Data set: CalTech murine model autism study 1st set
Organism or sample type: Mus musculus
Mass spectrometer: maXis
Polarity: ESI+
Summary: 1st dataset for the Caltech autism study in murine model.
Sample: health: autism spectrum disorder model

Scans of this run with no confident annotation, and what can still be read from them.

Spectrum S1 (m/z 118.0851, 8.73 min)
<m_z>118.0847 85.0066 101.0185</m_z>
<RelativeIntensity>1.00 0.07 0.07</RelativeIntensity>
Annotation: Tentative composition C5H12NO2+. A better scan would help confirm this.

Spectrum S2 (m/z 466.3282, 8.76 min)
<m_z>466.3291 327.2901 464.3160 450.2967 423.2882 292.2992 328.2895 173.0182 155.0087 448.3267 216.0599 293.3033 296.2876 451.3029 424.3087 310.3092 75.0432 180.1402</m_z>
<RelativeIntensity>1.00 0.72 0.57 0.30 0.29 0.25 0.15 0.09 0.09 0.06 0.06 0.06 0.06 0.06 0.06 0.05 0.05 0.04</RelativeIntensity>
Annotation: Tentative composition C23H49NO6P+. A better scan would help confirm this.

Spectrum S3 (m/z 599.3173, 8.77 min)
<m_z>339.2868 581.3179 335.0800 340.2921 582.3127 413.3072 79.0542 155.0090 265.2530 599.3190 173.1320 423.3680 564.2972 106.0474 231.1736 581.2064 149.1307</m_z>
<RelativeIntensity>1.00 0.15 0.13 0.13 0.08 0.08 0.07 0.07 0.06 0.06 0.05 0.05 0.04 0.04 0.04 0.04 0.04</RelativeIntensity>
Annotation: Likely the lipid LPI 18:1 (C27H51O12P, [M+H]+). Confidence 0.74.
Peak assignments: m/z 79.0542 C6H7+; m/z 149.1307 C11H17+; m/z 155.0090 C3H8O5P+; m/z 173.1320 C13H17+; m/z 231.1736 C16H23O+; m/z 339.2868 C21H39O3+; m/z 599.3190 precursor

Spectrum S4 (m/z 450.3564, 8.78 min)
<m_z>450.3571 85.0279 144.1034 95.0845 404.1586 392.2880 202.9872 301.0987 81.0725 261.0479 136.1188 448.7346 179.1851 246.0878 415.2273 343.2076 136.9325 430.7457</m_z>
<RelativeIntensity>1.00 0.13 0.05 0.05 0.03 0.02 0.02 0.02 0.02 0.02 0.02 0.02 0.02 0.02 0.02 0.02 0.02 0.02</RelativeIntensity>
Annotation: Tentative composition C27H48NO4+.

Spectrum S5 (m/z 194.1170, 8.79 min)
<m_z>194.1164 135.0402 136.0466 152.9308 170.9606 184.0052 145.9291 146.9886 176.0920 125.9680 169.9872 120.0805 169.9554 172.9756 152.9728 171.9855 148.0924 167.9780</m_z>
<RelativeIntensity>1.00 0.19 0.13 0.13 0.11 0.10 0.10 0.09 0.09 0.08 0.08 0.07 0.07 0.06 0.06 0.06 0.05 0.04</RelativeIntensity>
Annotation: Tentative composition C11H16NO2+.

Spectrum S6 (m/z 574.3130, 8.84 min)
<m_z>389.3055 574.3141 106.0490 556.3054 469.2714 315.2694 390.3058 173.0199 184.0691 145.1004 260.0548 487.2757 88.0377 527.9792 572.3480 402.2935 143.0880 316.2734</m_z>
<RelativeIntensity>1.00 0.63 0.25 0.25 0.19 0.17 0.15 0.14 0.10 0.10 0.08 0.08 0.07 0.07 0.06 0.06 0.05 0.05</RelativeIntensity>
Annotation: A weak lead: LPS 22:4, C28H48NO9P, [M+H]+. Confidence 0.53.
Peak assignments: m/z 88.0377 C3H6NO2+; m/z 106.0490 C3H8NO3+; m/z 145.1004 C11H13+; m/z 173.0199 C3H10O6P+; m/z 260.0548 C13H10NO5+; m/z 469.2714 C25H42O6P+; m/z 487.2757 C25H44O7P+ (loss of C3H5NO2); m/z 574.3141 precursor

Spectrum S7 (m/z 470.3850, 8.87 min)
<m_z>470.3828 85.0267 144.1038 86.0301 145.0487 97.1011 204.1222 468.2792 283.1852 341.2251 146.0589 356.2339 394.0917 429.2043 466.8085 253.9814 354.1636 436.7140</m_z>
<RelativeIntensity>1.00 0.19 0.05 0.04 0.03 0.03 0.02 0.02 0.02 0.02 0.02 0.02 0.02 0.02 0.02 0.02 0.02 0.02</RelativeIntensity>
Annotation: Small ions: 97.1011 C7H13+. Candidate ion formulas, none certain: C27H52NO5+, score 0.15.

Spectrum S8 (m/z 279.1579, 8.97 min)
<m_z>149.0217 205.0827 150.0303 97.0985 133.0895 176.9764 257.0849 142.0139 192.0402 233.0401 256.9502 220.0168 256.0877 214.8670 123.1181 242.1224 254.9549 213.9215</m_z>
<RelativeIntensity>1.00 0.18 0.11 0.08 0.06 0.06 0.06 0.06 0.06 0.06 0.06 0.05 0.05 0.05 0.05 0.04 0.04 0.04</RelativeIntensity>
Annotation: Tentatively Dibutyl phthalate, CCCCOC(=O)c1ccccc1C(=O)OCCCC or a related isomer (C16H22O4, [M+H]+). Class: Benzene and substituted derivatives. Confidence 0.56.
Peak assignments: m/z 149.0217 C8H5O3+; m/z 150.0303 C8H6O3+•
Possible structures for C16H22O4 [M+H]+ (probability): Dibutyl phthalate, CCCCOC(=O)c1ccccc1C(=O)OCCCC: 26%; Butyl isobutyl phthalate, CCCCOC(=O)c1ccccc1C(=O)OCC(C)C: 4%; Diisobutyl phthalate, CC(C)COC(=O)c1ccccc1C(=O)OCC(C)C: 3%; Octyl hydrogen phthalate, CCCCCCCCOC(=O)c1ccccc1C(=O)O: 3%; other: 64%

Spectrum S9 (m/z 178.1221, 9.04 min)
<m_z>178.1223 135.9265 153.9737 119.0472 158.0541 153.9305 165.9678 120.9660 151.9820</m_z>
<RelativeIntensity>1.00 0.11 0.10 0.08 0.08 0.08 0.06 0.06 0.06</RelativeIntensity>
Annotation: Tentative composition C11H16NO+.

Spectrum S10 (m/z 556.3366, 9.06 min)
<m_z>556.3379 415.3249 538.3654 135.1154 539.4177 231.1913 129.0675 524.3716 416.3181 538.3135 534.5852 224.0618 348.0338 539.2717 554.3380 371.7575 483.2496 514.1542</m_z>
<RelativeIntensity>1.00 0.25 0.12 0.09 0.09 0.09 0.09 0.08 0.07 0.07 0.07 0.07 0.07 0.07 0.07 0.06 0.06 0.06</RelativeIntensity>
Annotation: Tentative composition C29H51NO7P+. A better scan would help confirm this.

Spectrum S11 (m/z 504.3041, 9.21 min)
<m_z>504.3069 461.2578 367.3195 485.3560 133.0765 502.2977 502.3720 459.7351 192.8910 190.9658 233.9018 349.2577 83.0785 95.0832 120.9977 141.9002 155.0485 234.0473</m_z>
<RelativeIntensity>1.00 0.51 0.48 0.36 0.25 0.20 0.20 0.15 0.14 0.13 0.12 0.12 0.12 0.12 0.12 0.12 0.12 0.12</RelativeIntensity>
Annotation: Ion formula C23H48NNaO7P+; adduct and structure open. A better scan would help confirm this.

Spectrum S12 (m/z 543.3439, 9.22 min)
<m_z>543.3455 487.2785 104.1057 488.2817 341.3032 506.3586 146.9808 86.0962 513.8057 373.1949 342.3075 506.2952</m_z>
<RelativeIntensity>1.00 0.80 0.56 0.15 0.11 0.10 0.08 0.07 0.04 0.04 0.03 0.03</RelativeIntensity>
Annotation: Losses from the precursor: C4H8 to 487.2785. Small ions: 104.1057 C5H14NO+, 86.0962 C5H12N+.

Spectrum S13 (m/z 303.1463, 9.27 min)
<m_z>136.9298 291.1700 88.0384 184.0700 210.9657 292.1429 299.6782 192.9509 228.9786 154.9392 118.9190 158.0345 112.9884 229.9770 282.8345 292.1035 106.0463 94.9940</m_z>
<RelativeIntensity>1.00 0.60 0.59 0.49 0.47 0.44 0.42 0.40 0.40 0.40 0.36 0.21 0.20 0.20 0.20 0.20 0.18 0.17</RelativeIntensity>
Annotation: Small ions: 88.0384 C3H6NO2+.

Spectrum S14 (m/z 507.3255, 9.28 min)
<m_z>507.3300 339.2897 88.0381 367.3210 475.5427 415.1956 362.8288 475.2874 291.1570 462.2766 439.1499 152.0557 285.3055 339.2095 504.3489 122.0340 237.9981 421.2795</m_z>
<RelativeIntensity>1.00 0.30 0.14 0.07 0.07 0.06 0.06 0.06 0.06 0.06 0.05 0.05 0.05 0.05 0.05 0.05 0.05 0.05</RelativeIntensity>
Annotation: Small ions: 88.0381 C3H6NO2+.

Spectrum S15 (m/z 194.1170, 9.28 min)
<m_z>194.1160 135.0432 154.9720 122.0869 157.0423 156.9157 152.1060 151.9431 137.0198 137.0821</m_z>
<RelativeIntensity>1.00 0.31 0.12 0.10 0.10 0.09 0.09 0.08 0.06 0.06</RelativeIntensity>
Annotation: Likely formula C11H15NO2 ([M+H]+, ion C11H16NO2+).

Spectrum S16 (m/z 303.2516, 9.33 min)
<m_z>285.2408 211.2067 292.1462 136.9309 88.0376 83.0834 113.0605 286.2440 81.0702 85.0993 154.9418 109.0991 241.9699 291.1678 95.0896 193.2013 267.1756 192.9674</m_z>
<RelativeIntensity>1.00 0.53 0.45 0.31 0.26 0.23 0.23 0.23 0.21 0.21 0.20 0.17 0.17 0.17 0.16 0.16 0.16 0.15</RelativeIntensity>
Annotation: A weak lead: MG 14:0, C17H34O4, [M+H]+. Some main peaks are unassigned, so the spectrum may be mixed.

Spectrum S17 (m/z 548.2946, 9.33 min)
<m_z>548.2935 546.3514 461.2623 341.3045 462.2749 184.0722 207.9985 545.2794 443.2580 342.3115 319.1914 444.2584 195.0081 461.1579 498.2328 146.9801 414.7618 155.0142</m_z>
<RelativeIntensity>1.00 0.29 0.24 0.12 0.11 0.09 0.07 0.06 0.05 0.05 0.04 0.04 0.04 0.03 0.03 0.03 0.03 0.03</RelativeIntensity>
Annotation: Tentative composition C24H48NNaO9P+. Class: Glycerophospholipids. Confidence 0.56.
Peak assignments: m/z 146.9801 C2H5NaO4P+; m/z 195.0081 C8H6NO3P+•; m/z 341.3045 C21H41O3+; m/z 342.3115 C22H41NNa+; m/z 548.2935 precursor

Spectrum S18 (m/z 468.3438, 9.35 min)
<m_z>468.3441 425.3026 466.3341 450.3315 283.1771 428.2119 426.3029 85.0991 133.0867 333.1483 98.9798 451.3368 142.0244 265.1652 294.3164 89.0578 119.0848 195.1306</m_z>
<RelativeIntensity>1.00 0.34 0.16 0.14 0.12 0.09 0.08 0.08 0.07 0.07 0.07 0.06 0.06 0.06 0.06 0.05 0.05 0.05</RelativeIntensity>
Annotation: Tentative composition C23H51NO6P+.

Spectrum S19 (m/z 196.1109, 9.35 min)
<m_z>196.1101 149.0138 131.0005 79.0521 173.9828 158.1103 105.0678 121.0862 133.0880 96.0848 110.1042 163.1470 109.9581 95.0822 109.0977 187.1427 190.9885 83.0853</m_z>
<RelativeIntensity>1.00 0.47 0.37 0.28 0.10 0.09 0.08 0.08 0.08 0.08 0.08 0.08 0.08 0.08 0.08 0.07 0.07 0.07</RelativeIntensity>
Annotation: Unassigned.

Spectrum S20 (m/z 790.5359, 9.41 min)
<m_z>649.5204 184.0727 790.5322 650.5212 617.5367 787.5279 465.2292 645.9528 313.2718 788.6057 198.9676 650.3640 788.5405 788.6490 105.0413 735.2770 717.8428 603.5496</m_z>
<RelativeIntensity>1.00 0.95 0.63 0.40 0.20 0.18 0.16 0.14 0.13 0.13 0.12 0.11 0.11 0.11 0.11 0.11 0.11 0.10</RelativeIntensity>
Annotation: Ion formula C45H77NO8P+; adduct and structure open.

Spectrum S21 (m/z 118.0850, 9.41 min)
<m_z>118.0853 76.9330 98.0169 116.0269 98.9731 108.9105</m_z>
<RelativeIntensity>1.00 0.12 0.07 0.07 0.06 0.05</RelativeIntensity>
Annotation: Tentative composition C5H12NO2+. A better scan would help confirm this.

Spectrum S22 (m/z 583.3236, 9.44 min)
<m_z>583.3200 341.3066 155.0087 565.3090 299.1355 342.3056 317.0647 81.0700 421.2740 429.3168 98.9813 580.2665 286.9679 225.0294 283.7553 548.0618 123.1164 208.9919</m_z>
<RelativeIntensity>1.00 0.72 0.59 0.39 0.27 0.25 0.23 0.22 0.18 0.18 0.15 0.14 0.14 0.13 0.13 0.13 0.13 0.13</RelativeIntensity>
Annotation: Tentative composition C27H52O11P+. A better scan would help confirm this.

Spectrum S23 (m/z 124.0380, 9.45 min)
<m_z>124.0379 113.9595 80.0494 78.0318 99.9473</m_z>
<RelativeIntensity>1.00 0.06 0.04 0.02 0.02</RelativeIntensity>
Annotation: Tentative composition C6H6NO2+. A better scan would help confirm this.

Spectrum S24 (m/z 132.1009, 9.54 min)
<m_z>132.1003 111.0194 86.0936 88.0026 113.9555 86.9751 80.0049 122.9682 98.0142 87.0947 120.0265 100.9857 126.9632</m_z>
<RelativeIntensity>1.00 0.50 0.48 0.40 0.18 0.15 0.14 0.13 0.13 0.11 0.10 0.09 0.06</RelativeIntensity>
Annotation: Ion formula C6H14NO2+; adduct and structure open. A better scan would help confirm this. Some main peaks are unassigned, so the spectrum may be mixed.

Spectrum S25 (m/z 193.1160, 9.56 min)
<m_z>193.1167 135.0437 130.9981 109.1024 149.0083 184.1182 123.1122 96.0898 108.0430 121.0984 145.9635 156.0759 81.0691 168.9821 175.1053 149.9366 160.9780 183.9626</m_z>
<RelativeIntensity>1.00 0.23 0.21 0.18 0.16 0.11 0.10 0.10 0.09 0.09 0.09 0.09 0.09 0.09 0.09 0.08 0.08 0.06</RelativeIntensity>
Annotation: Losses from the precursor: H2O to 175.1053.
